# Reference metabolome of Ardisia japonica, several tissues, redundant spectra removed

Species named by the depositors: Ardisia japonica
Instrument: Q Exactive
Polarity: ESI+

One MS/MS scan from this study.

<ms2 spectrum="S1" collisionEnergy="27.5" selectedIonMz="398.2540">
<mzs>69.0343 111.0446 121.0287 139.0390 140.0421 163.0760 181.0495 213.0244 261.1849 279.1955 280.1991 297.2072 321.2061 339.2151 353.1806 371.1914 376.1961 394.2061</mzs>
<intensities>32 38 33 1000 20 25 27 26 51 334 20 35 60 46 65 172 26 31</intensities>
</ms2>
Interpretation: Tentative composition C21H36NO6+.
Peak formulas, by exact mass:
  321.2061: C19H29O4+ (C2H7NO2 lost)
  279.1955: C17H27O3+
  261.1849: C17H25O2+
  139.0390: C7H7O3+
